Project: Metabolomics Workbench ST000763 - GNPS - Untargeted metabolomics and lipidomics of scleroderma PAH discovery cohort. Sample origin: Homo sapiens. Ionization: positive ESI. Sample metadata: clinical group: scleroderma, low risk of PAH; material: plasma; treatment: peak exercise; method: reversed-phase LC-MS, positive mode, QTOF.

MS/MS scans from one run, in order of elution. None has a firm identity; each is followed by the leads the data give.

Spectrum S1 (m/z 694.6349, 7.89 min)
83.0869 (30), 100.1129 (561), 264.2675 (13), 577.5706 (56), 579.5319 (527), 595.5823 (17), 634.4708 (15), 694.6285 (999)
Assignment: Candidate ion formulas, none certain: C43H84NO5+ (score 0.85, explains 74%). If C43H84NO5+: peaks explained: 579.5319 C37H71O4+, 577.5706 C42H73+. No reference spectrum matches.

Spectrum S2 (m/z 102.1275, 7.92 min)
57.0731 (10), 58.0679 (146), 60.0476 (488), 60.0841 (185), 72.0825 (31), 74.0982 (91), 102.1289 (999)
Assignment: Ion formula probably C6H16N+.

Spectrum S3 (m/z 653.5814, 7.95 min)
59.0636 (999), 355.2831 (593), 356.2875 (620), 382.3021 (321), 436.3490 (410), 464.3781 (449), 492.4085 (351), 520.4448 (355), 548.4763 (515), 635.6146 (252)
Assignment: Ion formula probably C39H77N2O5+. A better scan would help confirm this.

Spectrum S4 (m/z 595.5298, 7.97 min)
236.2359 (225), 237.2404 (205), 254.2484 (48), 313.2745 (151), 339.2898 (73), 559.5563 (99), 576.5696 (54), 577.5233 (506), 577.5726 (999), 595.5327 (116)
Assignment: Ion formula probably C37H71O5+. Much of the strong signal is not assigned to this ion.

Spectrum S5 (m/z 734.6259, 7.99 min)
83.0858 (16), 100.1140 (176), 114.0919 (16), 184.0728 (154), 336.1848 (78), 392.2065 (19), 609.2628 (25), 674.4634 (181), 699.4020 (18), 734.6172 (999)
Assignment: Small ions: 114.0919 C6H12NO+, 83.0858 C6H11+. No confident formula. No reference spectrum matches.

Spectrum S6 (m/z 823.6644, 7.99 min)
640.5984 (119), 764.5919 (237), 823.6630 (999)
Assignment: Lipid SM 41:1;O2 (C46H93N2O6P, [M+Na]+); chains and positions are not fixed.
Peak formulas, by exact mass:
764.5919 C43H84NNaO6P+ loss of C3H9N
823.6630 C46H93N2NaO6P+ (precursor)

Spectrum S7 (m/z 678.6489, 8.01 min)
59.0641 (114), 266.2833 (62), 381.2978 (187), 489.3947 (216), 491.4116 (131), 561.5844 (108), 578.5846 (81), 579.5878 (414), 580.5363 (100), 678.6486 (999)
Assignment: Reads as inorganic or metal-containing ion. A better scan would help confirm this.

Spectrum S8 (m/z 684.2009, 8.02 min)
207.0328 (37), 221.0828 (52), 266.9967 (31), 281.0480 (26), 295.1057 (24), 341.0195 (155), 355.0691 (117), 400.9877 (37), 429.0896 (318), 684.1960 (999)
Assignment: Reads as siloxane background ion.

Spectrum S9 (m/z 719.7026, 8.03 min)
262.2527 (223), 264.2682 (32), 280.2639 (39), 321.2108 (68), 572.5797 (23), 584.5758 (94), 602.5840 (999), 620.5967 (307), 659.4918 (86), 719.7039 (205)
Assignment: Candidate ion formulas, none certain: C46H91N2O3+ (score 0.64, explains 78%). Top candidate: [M+H]+ of C46H90N2O3. If C46H91N2O3+: fragments: 620.5967 C40H78NO3+, 602.5840 C40H76NO2+, 262.2527 C18H32N+. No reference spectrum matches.

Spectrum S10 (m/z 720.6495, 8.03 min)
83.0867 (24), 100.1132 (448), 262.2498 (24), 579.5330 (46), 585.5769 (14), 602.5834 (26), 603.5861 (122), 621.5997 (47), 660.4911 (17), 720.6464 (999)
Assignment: Ion C45H86NO5+, likely [M+H]+ of C45H85NO5; structure open.
Peak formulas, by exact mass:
83.0867 C6H11+
100.1132 C6H14N+
579.5330 C37H71O4+
603.5861 C44H75+
621.5997 C44H77O+ loss of CH9NO4
720.6464 C45H86NO5+ (precursor)
Ranked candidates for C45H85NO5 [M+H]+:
CCCCCCCCC=CCCCCCCCC(=O)OCC(COCCN(CC)CC)OC(=O)CCCCCCCC=CCCCCCCCC, p=0.25
other, p=0.75

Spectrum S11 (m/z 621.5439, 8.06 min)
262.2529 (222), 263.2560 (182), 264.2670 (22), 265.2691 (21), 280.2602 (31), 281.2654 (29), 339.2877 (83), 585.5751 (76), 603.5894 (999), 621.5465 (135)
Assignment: Ion formula probably C39H73O5+. Much of the strong signal is not assigned to this ion.

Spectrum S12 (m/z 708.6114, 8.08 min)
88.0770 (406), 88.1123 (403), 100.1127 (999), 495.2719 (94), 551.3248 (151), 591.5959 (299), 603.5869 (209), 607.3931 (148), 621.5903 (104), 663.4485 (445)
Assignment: Ion formula probably C43H82NO6+. Another ion of the same compound would help confirm this.
Peak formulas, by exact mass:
88.1123 C5H14N+
100.1127 C6H14N+

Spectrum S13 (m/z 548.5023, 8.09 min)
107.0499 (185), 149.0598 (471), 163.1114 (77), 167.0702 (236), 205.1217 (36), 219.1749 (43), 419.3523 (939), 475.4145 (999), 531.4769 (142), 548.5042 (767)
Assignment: [M+NH4]+ of C35H62O3; probably Irganox 1076, CCCCCCCCCCCCCCCCCCOC(=O)CCc1cc(C(C)(C)C)c(O)c(C(C)(C)C)c1 or a near isomer. Class: Fatty Acyls.
Peak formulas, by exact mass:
107.0499 C7H7O+
149.0598 C9H9O2+
163.1114 C11H15O+
167.0702 C9H11O3+
219.1749 C15H23O+
419.3523 C27H47O3+
475.4145 C31H55O3+ loss of C4H11N
531.4769 C35H63O3+ loss of NH3
548.5042 C35H66NO3+ (precursor)
Ranked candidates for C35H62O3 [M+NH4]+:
Irganox 1076, CCCCCCCCCCCCCCCCCCOC(=O)CCc1cc(C(C)(C)C)c(O)c(C(C)(C)C)c1, p=0.39
octadecyl 3-(2,3-ditert-butyl-4-hydroxyphenyl)propanoate, CCCCCCCCCCCCCCCCCCOC(=O)CCc1ccc(O)c(C(C)(C)C)c1C(C)(C)C, p=0.03
other, p=0.58

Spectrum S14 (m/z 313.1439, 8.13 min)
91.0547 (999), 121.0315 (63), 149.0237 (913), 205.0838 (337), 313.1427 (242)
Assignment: [M+H]+ of C19H20O4; probably Benzyl butyl phthalate, CCCCOC(=O)c1ccccc1C(=O)OCc1ccccc1 or a near isomer. Class: Benzene and substituted derivatives.
Peak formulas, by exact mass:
91.0547 C7H7+
149.0237 C8H5O3+
313.1427 C19H21O4+ (precursor)
Ranked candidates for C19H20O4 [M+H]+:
Benzyl butyl phthalate, CCCCOC(=O)c1ccccc1C(=O)OCc1ccccc1, p=0.45
other, p=0.55

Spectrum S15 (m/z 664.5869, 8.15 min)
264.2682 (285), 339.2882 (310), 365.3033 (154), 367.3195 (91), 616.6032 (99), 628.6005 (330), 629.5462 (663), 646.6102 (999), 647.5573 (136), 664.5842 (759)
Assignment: The ion is C41H78NO5+. A better scan would help confirm this.

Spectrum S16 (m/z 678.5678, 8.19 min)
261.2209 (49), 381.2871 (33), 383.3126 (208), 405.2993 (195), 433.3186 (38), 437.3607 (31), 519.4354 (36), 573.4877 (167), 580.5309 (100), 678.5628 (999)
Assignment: Ion formula probably C41H76NO6+.
Peak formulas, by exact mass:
261.2209 C18H29O+
381.2871 C22H39NO4+•
405.2993 C25H41O4+
433.3186 C26H43NO4+•
437.3607 C27H49O4+
573.4877 C37H65O4+
580.5309 C36H70NO4+ loss of C5H6O2
678.5628 C41H76NO6+ (precursor)

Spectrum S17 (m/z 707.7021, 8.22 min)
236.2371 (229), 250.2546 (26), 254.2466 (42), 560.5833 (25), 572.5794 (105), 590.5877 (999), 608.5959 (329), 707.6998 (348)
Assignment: Candidate ion formulas, none certain: C45H91N2O3+ (score 0.43, explains 70%). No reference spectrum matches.

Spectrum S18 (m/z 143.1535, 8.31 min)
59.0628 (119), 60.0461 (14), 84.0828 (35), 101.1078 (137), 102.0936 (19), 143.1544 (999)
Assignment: Ion C8H19N2+, likely [M+H]+ of C8H18N2; structure open.

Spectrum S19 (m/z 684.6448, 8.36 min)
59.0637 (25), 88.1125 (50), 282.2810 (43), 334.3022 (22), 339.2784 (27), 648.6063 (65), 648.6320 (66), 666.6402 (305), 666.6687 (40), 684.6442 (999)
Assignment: Small ions: 88.1125 C5H14N+. Candidate ion formulas, none certain: C42H86NO5+ (score 0.36, explains 47%). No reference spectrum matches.

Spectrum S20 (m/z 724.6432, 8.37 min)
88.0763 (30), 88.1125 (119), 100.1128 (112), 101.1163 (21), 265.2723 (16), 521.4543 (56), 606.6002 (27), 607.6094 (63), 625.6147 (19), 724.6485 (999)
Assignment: Ion formula probably C44H86NO6+.
Peak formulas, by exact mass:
88.0763 C4H10NO+
88.1125 C5H14N+
100.1128 C6H14N+
521.4543 C33H61O4+
606.6002 C43H76N+
607.6094 C43H77N+•
625.6147 C40H81O4+ loss of C4H5NO2
724.6485 C44H86NO6+ (precursor)

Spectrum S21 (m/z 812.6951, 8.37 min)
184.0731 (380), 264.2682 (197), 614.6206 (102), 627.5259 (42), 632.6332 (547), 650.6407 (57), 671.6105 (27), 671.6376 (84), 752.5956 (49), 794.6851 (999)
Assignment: Neutral losses: H2O to 794.6851, C6H12O6 to 632.6332. No confident formula. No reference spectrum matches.

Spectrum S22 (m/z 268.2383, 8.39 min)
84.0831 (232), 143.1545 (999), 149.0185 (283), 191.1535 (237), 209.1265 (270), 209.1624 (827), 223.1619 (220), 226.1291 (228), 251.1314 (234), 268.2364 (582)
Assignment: Small ions: 143.1545 C8H19N2+. No confident formula. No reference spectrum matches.

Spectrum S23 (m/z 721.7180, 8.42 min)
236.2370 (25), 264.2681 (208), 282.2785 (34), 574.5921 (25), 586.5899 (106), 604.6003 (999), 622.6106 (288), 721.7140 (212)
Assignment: Candidate ion formulas, none certain: C46H93N2O3+ (score 0.34, explains 86%). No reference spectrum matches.

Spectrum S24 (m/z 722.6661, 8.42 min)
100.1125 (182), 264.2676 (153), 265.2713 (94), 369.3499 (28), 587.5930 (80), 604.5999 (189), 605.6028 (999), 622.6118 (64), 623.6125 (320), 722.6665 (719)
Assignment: Ion formula probably C45H88NO5+.
Peak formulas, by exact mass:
100.1125 C6H14N+
264.2676 C18H34N+
604.5999 C40H78NO2+
605.6028 C44H77+
622.6118 C40H80NO3+
623.6125 C44H79O+ loss of CH9NO4
722.6665 C45H88NO5+ (precursor)

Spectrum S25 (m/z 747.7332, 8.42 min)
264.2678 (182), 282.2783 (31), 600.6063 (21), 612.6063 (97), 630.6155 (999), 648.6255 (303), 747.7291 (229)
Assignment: A weak lead: Cer 48:3;O2, C48H91NO3, [M+NH4]+.
Peak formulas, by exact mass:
264.2678 C18H34N+
630.6155 C42H80NO2+
648.6255 C42H82NO3+ loss of C6H13N
747.7291 C48H95N2O3+ (precursor)

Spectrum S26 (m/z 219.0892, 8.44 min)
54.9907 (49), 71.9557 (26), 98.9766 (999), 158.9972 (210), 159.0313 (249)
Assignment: Reads as metal adduct ion.

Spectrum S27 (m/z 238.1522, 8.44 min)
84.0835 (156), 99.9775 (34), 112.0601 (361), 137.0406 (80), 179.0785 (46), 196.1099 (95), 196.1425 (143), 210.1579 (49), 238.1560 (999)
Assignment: Neutral losses: CO to 210.1579, C2H2O to 196.1425, C3H9N to 179.0785. No confident formula. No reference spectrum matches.

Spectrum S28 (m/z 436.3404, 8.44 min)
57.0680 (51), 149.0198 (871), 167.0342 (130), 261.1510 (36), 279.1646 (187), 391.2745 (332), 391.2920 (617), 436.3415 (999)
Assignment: Ion C26H46NO4+, likely [M+NH4]+ of C26H42O4; structure open.

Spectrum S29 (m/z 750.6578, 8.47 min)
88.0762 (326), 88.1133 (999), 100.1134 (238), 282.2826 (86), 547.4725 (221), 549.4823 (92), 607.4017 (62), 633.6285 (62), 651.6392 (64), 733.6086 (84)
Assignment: Ion formula probably C46H88NO6+. A better scan would help confirm this.
Peak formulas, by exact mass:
547.4725 C35H63O4+

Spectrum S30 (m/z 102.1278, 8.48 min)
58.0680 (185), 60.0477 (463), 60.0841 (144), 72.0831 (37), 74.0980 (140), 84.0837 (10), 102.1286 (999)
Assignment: Ion formula probably C6H16N+.

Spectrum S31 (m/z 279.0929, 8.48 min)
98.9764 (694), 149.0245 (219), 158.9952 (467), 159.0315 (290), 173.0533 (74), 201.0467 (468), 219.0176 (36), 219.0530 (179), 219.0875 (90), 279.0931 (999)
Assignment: The ion is C18H16OP+. Much of the strong signal is not assigned to this ion.

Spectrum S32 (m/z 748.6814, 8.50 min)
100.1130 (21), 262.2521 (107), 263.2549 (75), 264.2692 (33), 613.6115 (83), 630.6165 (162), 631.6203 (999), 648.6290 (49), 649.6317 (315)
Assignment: Ion formula probably C47H90NO5+.
Peak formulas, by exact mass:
262.2521 C18H32N+
613.6115 C39H81O4+
630.6165 C42H80NO2+
631.6203 C46H79+
648.6290 C42H82NO3+
649.6317 C46H81O+ loss of CH9NO4

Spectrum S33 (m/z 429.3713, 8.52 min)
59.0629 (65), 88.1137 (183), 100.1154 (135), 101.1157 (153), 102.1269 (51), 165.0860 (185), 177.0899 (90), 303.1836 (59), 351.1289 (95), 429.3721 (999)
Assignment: The ion is C29H49O2+. A better scan would help confirm this.

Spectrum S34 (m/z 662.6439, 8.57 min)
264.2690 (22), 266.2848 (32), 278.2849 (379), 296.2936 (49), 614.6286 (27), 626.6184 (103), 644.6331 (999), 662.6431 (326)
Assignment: A weak lead: Cer 43:2;O2, C43H83NO3, [M+H]+.
Peak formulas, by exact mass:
278.2849 C19H36N+
296.2936 C19H38NO+
644.6331 C43H82NO2+ loss of H2O
662.6431 C43H84NO3+ (precursor)
